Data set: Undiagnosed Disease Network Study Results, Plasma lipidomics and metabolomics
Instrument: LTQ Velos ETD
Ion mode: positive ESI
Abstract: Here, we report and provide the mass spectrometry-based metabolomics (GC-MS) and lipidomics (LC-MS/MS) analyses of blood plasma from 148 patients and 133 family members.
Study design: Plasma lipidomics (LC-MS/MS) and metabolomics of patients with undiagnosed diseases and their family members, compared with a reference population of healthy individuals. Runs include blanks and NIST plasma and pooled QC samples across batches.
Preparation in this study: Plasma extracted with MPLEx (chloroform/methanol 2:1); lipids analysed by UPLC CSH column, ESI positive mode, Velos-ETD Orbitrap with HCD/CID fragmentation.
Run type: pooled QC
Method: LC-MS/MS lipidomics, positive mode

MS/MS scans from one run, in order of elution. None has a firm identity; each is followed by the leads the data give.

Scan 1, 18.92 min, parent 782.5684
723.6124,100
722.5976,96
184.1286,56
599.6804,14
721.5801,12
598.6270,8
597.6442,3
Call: Best ion formula, uncertain: C44H81NO8P+. Much of the strong signal is not assigned to this ion.

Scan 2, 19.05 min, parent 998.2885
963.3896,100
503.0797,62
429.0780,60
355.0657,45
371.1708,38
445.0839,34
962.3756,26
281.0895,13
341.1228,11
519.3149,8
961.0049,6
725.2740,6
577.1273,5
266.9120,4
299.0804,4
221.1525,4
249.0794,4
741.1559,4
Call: Reads as siloxane background ion. This scan alone may not settle the call. Confidence 0.93.

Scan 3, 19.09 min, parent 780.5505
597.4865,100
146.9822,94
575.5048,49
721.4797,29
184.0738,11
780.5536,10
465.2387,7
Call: Likely formula C42H80NO8P ([M+Na]+, ion C42H80NNaO8P+). Likely class: Glycerophospholipids. Confidence 0.83.
Annotated peaks: m/z 146.9822 C2H5NaO4P+; m/z 465.2387 C23H39NaO6P+; m/z 721.4797 C39H71NaO8P+; m/z 780.5536 C42H80NNaO8P+ precursor

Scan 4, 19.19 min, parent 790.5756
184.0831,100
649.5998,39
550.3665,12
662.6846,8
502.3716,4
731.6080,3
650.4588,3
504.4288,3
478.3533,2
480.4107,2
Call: Best ion formula, uncertain: C46H81NO7P+. This scan alone may not settle the call.

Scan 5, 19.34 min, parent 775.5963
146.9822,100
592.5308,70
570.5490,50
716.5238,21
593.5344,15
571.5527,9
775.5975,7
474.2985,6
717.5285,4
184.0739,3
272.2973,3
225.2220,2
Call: Best ion formula, uncertain: C42H84N2O8P+. This scan alone may not settle the call. Confidence 0.80.
Annotated peaks: m/z 474.2985 C24H45NO6P+; m/z 592.5308 C37H70NO4+; m/z 716.5238 C39H75NO8P+; m/z 775.5975 C42H84N2O8P+ precursor

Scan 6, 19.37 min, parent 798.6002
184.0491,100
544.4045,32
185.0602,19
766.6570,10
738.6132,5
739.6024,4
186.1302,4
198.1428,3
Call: Best ion formula, uncertain: C45H85NO8P+. This scan alone may not settle the call. Confidence 0.80.
Annotated peaks: m/z 185.0602 C12H9O2+; m/z 739.6024 C44H84O6P+

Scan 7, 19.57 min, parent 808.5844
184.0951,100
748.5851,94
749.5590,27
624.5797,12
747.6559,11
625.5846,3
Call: Best ion formula, uncertain: C46H83NO8P+.

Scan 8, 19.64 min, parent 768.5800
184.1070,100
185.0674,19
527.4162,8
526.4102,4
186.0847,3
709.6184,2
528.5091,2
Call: Best ion formula, uncertain: C44H81NO7P+. What was isolated is the M+2 isotope of that ion.

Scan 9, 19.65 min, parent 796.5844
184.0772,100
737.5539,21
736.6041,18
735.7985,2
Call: Composition C45H83NO8P+; not identified further.

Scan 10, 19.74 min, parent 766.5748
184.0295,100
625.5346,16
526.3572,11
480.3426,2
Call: Best ion formula, uncertain: C44H81NO7P+. Confidence 0.74.
Annotated peaks: m/z 184.0295 C8H9O3P+•; m/z 625.5346 C38H74O4P+

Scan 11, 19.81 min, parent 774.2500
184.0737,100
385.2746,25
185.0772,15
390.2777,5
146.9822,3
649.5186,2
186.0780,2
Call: Reads as siloxane background ion. This scan alone may not settle the call. Confidence 0.91.

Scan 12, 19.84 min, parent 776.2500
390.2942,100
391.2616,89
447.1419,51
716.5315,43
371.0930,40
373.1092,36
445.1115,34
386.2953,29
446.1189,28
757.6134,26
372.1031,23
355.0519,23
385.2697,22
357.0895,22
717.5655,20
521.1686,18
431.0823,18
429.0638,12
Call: Reads as siloxane background ion. This scan alone may not settle the call. Confidence 0.93.

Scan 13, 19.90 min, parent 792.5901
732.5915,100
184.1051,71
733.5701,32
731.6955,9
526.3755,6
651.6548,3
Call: Best ion formula, uncertain: C46H83NO7P+.

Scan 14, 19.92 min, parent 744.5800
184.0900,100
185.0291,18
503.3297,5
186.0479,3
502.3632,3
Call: Best ion formula, uncertain: C42H81NO7P+. What was isolated is the M+2 isotope of that ion.

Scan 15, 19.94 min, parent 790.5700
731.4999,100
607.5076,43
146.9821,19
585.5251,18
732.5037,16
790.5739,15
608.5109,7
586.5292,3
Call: Likely formula C44H82NO7P ([M+Na]+, ion C44H82NNaO7P+). Likely class: Glycerophospholipids. Confidence 0.77.
Annotated peaks: m/z 146.9821 C2H5NaO4P+; m/z 731.4999 C41H73NaO7P+; m/z 790.5739 C44H82NNaO7P+ precursor

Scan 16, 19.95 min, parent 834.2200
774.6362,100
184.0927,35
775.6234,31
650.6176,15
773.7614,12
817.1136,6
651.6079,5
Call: Reads as siloxane background ion. This scan alone may not settle the call. Confidence 0.93.

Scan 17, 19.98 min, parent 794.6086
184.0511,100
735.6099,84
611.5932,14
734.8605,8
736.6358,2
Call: Tentatively the lipid PC 38:3 (C46H86NO8P, [M+H-H2O]+). This scan alone may not settle the call. Confidence 0.67.
Annotated peaks: m/z 184.0511 C12H8O2+•; m/z 735.6099 C45H84O5P+

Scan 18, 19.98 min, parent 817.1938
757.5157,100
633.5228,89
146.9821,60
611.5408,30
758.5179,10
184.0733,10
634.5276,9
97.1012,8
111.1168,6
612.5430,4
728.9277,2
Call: Small ions: 111.1168 C8H15+, 97.1012 C7H13+.

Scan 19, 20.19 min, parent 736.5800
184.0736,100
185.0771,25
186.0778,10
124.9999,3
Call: Tentatively the lipid PC O-32:0;O (C40H82NO8P, [M+H]+). Confidence 0.83.
Annotated peaks: m/z 184.0736 C5H15NO4P+

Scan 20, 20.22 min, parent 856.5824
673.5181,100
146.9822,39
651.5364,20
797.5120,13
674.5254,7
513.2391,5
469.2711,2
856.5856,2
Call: Tentatively the lipid PC 40:6 (C48H84NO8P, [M+Na]+). Confidence 0.61.
Annotated peaks: m/z 146.9822 C2H5NaO4P+; m/z 513.2391 C27H39NaO6P+; m/z 797.5120 C45H75NaO8P+; m/z 856.5856 C48H84NNaO8P+ precursor

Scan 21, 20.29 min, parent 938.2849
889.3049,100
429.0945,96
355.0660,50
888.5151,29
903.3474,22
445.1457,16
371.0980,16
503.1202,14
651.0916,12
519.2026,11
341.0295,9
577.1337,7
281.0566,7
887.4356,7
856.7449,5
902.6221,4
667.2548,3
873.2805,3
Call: Reads as siloxane background ion. This scan alone may not settle the call. Confidence 0.93.

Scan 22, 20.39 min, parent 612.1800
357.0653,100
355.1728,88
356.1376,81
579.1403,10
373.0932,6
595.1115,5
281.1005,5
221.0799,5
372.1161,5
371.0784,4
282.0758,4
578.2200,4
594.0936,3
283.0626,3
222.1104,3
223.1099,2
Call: Reads as siloxane background ion. This scan alone may not settle the call. Confidence 0.87.

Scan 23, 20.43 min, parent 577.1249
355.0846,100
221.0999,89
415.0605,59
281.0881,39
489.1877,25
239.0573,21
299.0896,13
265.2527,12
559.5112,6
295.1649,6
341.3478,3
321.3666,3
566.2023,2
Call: Reads as siloxane background ion. This scan alone may not settle the call. Confidence 0.93.

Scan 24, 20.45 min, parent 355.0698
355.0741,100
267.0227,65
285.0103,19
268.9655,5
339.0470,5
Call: Reads as siloxane background ion. This scan alone may not settle the call. Confidence 0.93.

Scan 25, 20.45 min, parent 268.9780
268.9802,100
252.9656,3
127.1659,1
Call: Reads as inorganic or metal-containing ion. This scan alone may not settle the call. Confidence 0.78.
